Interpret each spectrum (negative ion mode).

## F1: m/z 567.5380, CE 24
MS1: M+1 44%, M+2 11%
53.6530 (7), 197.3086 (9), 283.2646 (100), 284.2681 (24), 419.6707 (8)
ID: The ion is C36H71O4-. Eluted at 10.4 min.
Annotated peaks: 283.2646 C18H35O2-

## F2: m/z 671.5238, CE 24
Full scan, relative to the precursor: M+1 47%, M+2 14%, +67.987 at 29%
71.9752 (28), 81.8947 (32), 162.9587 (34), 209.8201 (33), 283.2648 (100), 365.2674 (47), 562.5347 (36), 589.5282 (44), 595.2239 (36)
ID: Reads as inorganic or metal-containing ion. Eluted at 10.4 min.

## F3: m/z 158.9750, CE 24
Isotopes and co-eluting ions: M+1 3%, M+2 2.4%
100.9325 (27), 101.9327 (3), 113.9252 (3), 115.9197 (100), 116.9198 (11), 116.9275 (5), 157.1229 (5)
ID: Reads as inorganic or metal-containing ion. Eluted at 10.4 min.

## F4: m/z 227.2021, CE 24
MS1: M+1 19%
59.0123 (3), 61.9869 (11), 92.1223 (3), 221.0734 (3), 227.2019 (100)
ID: Best ion formula, uncertain: C14H27O2-. Eluted at 10.4 min.

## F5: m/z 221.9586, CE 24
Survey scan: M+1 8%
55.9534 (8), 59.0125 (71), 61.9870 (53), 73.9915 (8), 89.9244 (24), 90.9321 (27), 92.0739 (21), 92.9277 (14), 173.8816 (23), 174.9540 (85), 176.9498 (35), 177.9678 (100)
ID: Reads as inorganic or metal-containing ion. Eluted at 10.4 min.

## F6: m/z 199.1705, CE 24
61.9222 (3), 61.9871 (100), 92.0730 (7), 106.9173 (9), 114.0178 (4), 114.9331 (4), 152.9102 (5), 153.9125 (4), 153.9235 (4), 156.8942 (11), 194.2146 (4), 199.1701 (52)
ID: Reads as inorganic or metal-containing ion. The spectrum may be mixed. Eluted at 10.5 min.

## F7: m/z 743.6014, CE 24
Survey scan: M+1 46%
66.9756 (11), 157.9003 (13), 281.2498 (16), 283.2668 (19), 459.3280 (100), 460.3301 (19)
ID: Formula candidates: C43H84O7P- (88% of fragment height). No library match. Eluted at 10.5 min.

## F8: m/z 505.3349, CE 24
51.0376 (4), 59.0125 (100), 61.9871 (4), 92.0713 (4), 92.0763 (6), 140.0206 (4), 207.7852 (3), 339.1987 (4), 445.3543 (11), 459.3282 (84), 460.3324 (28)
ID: Losses from the precursor: CH2O2 to 459.3282. No confident formula. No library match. The spectrum may be mixed. Eluted at 10.5 min.

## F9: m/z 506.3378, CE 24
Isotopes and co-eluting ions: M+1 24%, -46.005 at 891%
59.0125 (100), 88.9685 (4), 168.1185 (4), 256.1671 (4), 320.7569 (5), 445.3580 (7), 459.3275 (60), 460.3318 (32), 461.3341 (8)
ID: Losses from the precursor: CH2O2 to 460.3318. No confident formula. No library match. Eluted at 10.5 min.

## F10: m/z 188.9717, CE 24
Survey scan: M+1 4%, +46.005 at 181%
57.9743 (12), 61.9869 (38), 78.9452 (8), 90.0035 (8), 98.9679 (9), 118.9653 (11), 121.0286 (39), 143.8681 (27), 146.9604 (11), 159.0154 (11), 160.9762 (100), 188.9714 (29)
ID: Losses from the precursor: CO to 160.9762, C2H2O to 146.9604. No confident formula. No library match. Eluted at 10.5 min.

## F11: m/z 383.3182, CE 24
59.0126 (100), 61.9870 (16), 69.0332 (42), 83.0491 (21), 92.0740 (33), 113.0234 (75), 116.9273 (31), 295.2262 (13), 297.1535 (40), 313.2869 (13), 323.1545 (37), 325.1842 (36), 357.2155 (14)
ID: Best ion formula, uncertain: C23H43O4-. Class: Fatty Acyls. The spectrum may be mixed. Eluted at 10.5 min.
Annotated peaks: 59.0126 C2H3O2-; 69.0332 C4H5O-; 83.0491 C5H7O-; 113.0234 C5H5O3-; 295.2262 C18H31O3-

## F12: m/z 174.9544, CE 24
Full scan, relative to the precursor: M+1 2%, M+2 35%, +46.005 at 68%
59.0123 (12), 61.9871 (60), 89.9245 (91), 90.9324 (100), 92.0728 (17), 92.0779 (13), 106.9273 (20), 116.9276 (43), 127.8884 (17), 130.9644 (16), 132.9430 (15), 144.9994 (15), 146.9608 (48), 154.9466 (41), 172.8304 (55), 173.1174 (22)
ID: Reads as inorganic or metal-containing ion. Eluted at 10.5 min.

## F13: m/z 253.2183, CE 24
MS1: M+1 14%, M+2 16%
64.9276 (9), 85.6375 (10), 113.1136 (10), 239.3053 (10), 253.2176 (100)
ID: Best ion formula, uncertain: C16H29O2-. May be an in-source fragment. Eluted at 10.5 min.

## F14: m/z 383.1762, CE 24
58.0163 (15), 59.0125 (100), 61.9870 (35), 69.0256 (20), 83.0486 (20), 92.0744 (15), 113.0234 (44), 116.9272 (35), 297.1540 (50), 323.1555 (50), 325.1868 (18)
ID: Losses from the precursor: C2H4O2 to 323.1555. Formula candidates: C17H27N4O4S- (78% of fragment height). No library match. The spectrum may be mixed. Eluted at 10.5 min.

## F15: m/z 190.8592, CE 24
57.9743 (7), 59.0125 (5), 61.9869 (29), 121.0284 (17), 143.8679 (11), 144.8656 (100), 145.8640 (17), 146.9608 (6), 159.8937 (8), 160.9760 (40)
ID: Reads as inorganic or metal-containing ion. Eluted at 10.6 min.

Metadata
Source: Homo sapiens
Mass spectrometer: Thermo Q Exactive Orbitrap
Genotype: IFITM3 overexpression
Strain: K562
Material: cultured cells
Sample metadata: chromatography: Reversed phase; ACQUITY UPLC HSS T3 (150 x 2.1mm,1.8um); group: K562 Oe-IFITM3
Study: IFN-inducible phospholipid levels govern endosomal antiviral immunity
